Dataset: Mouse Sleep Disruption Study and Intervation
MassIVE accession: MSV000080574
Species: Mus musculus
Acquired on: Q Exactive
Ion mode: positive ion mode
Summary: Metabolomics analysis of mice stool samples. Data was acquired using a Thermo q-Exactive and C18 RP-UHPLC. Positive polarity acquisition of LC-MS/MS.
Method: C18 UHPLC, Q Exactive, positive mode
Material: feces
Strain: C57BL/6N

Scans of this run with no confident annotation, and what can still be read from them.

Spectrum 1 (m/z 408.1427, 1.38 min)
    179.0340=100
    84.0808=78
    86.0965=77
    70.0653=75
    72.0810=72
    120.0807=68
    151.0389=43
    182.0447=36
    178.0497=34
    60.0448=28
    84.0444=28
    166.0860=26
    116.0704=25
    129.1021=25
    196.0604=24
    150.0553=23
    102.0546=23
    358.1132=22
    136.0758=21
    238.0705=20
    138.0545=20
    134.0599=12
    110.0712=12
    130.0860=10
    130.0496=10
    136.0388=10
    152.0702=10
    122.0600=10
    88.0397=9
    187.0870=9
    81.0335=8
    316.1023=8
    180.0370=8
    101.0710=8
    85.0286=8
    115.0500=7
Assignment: By mass alone: 116.0704 C5H10NO2+, 102.0546 C4H8NO2+, 86.0965 C5H12N+, 84.0808 C5H10N+, 84.0444 C4H6NO+, 72.0810 C4H10N+, 70.0653 C4H8N+, 60.0448 C2H6NO+. Formula candidates: C23H22NO6+, score 0.47; C15H26N3O8S+, score 0.16. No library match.

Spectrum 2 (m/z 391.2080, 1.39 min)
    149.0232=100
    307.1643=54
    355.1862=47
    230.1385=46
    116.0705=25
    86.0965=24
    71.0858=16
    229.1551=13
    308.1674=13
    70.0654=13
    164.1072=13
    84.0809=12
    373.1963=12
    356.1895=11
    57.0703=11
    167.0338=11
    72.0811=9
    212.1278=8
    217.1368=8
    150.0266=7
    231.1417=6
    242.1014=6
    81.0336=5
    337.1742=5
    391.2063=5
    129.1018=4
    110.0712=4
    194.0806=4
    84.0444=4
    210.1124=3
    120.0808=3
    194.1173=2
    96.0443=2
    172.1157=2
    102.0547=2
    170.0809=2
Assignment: Losses from the precursor: H2O to 373.1963, 2 H2O to 355.1862, C6H10O5 to 229.1551. Likely formula C17H30N2O8 ([M+H]+, ion C17H31N2O8+). A better scan would help confirm this. (p = 0.91).
Structure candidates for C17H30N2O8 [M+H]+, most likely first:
CC(C)CC(NCC(=O)C(O)C(O)C(O)CO)C(=O)N1CCCC1C(=O)O (in silico): 13%
none of these: 87%

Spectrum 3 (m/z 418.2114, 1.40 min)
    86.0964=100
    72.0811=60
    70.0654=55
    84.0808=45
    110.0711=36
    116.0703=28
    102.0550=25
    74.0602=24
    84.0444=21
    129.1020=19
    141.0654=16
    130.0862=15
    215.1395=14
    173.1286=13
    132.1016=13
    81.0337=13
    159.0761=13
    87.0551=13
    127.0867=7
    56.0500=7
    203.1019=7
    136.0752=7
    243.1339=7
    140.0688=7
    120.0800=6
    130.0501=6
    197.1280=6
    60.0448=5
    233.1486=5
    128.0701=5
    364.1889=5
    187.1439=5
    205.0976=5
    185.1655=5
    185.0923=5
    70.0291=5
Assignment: Ion formula probably C17H32N5O5S+. Another ion of the same compound would help confirm this. (p = 0.90)
